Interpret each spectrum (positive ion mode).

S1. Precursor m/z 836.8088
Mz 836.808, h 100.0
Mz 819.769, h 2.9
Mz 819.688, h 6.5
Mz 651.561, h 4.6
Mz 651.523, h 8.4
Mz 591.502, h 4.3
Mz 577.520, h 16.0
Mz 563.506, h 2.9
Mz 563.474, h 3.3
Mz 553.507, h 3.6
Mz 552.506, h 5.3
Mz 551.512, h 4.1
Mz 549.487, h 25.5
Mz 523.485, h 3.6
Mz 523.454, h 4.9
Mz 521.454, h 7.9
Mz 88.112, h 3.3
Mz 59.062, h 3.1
Best ion formula, uncertain: C53H106NO5+. Retention time: 582 s.

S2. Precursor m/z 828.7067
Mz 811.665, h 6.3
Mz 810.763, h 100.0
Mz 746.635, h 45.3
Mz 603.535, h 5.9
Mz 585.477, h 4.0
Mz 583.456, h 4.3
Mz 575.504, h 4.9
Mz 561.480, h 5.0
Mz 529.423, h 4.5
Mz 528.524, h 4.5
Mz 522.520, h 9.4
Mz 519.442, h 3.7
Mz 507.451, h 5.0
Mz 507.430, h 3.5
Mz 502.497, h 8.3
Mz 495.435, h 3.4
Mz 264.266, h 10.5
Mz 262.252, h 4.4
The ion is C52H94NO6+. This scan alone may not settle the call. Retention time: 584 s.

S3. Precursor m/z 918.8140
Mz 918.809, h 89.7, ion C57H108NO7+ precursor
Mz 915.881, h 1.1
Mz 901.787, h 17.3, ion C57H105O7+ (loss of NH3)
Mz 883.778, h 6.6, ion C57H103O6+ (loss of H2O + NH3)
Mz 645.542, h 1.6
Mz 631.565, h 4.0
Mz 619.530, h 100.0, ion C39H71O5+
Mz 617.520, h 2.4
Mz 605.547, h 3.2
Mz 603.534, h 50.0, ion C39H71O4+
Mz 601.519, h 12.4, ion C39H69O4+
Mz 593.511, h 1.2
Mz 591.498, h 6.9, ion C37H67O5+
Mz 577.517, h 9.4, ion C37H69O4+
Mz 573.490, h 1.8
Mz 493.387, h 2.8
Mz 477.394, h 2.5
Mz 339.290, h 2.0
Best ion formula, uncertain: C57H108NO7+. Retention time: 590 s.

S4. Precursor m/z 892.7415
Mz 875.771, h 38.0
Mz 857.760, h 24.9
Mz 649.519, h 4.4, ion C43H69O4+
Mz 619.531, h 36.7, ion C39H71O5+
Mz 605.549, h 2.6
Mz 603.536, h 30.8, ion C39H71O4+
Mz 601.520, h 25.7, ion C39H69O4+
Mz 593.515, h 75.8, ion C37H69O5+
Mz 577.520, h 100.0, ion C37H69O4+
Mz 575.504, h 38.8, ion C37H67O4+
Mz 547.473, h 13.9, ion C35H63O4+
Mz 493.388, h 4.6, ion C30H53O5+
Mz 477.395, h 4.4, ion C30H53O4+
Mz 467.374, h 11.1, ion C28H51O5+
Mz 451.377, h 8.6, ion C28H51O4+
Mz 339.289, h 6.2, ion C21H39O3+
Mz 313.274, h 3.5
Mz 263.238, h 2.6
C57H98NO6+; most likely C57H94O6 as [M+NH4]+. No structure assigned. This scan alone may not settle the call. Retention time: 593 s.

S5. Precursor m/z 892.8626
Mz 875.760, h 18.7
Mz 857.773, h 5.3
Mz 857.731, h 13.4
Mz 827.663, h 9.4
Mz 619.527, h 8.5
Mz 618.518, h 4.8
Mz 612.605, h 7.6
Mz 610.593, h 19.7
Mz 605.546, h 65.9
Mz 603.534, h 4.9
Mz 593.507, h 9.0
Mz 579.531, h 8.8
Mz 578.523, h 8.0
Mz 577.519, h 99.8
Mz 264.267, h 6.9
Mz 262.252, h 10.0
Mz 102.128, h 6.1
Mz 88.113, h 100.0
Fragments with one fitting formula: 102.128 C6H16N+, 88.113 C5H14N+. Retention time: 615 s.

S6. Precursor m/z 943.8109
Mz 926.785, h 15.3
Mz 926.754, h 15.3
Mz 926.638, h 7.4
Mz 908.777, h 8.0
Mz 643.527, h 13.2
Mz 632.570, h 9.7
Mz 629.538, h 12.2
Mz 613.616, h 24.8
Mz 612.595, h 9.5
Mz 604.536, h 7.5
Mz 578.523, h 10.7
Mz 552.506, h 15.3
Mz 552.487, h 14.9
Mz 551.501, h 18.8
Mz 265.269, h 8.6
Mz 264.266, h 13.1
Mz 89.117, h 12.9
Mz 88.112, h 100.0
Losses from the precursor: NH3 to 926.785. Fragments with one fitting formula: 88.112 C5H14N+. Retention time: 618 s.

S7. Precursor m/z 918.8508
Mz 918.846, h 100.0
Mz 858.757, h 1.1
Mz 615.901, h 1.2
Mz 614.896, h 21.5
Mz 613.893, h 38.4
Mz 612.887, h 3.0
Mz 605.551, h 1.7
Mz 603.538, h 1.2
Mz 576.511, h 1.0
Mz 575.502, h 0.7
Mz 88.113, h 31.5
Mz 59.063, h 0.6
Best ion formula, uncertain: C58H112NO6+. Retention time: 623 s.

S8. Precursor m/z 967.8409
Mz 967.844, h 100.0, ion C61H111N2O6+ precursor
Mz 909.798, h 10.8, ion C58H105N2O5+ (loss of C3H6O)
Mz 907.758, h 25.3, ion C58H101NO6+•
Mz 882.775, h 25.8, ion C60H100NO3+ (loss of CH11NO3)
Mz 882.747, h 1.8
Mz 653.554, h 3.1, ion C43H73O4+
Mz 603.533, h 11.8
Mz 603.494, h 2.9, ion C38H67O5+
Mz 83.059, h 0.5
Mz 59.065, h 1.2
Mz 59.060, h 2.1, ion C2H7N2+
Best ion formula, uncertain: C61H111N2O6+. This ion alone may not settle the call. Retention time: 634 s.

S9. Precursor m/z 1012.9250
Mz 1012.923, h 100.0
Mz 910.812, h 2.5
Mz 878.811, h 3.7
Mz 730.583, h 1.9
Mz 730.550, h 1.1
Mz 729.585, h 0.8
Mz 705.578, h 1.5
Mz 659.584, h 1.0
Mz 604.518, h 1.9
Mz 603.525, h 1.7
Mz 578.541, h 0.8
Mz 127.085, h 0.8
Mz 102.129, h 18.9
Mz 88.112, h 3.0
Best ion formula, uncertain: C65H122NO6+. This scan alone may not settle the call. Retention time: 644 s.

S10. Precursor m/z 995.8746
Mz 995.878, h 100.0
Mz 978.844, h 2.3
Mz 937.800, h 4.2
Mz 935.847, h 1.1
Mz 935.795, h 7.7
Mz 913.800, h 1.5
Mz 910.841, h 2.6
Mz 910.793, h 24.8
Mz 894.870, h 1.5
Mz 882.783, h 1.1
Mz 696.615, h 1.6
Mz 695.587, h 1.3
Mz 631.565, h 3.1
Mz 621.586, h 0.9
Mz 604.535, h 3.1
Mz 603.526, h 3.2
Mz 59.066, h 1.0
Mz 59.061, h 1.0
Best ion formula, uncertain: C63H115N2O6+. This ion alone may not settle the call. Retention time: 646 s.

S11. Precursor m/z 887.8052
Mz 887.805, h 100.0, ion C57H107O6+ precursor
Mz 884.940, h 0.6
Mz 869.792, h 1.4
Mz 631.567, h 8.2, ion C41H75O4+
Mz 607.566, h 0.7
Mz 605.549, h 36.0, ion C39H73O4+
Mz 604.534, h 0.6
Mz 603.534, h 12.2, ion C39H71O4+
Mz 579.534, h 1.0
Mz 577.519, h 10.1, ion C37H69O4+
Mz 575.503, h 0.5
Mz 341.301, h 0.6
Mz 265.254, h 0.6
C57H107O6+; most likely C57H106O6 as [M+H]+. No structure assigned. This scan alone may not settle the call. Retention time: 651 s.

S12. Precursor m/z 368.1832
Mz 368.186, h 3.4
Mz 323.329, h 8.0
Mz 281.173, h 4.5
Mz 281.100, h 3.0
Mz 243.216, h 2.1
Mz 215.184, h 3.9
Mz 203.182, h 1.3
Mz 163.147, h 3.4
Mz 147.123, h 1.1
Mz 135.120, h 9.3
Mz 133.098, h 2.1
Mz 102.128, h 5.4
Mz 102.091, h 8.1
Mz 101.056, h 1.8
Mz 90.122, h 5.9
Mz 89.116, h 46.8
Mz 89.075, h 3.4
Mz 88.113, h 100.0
Fragments with one fitting formula: 102.128 C6H16N+, 88.113 C5H14N+. Retention time: 657 s.

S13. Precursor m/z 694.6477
Mz 694.654, h 29.0, ion C47H84NO2+ precursor
Mz 579.534, h 22.0, ion C40H69NO+•
Mz 369.352, h 100.0, ion C27H45+
Mz 259.242, h 1.3
Mz 243.211, h 2.0
Mz 233.228, h 1.4
Mz 175.148, h 1.1
Mz 161.132, h 2.2
Mz 147.117, h 1.6
Mz 135.118, h 1.4
Best ion formula, uncertain: C47H84NO2+. Retention time: 660 s.

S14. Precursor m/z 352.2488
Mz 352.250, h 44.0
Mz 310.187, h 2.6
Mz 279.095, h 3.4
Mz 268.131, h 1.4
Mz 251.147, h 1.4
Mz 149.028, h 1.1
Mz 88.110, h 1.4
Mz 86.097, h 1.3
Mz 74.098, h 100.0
The ion is C20H34NO4+. This scan alone may not settle the call. Retention time: 670 s.

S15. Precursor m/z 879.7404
Mz 862.788, h 5.0
Mz 608.561, h 2.3
Mz 606.551, h 74.2
Mz 605.547, h 43.4
Mz 604.537, h 6.6
Mz 597.484, h 3.8
Mz 580.534, h 100.0
Mz 579.529, h 78.5, ion C35H72NaO4+
Mz 578.522, h 94.1
Mz 577.518, h 41.0
Mz 552.505, h 7.8
Mz 551.503, h 6.0
Best ion formula, uncertain: C55H100NaO6+. The call may need more than this one scan. Retention time: 670 s.

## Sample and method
Organism or sample type: Homo sapiens
This injection: dose: 200 µM oleate for 24 h; genotype: PNPLA3 I148M variant overexpression; treatment: BSA-oleate; material: HuH-7_Lok liver cell line cells; medium: delipidated serum DMEM; strain: HuH-7_Lok
Title: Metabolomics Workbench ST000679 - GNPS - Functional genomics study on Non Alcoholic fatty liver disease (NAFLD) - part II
Tags: Metabolomics Workbench, ST000679, MS analysis
Repository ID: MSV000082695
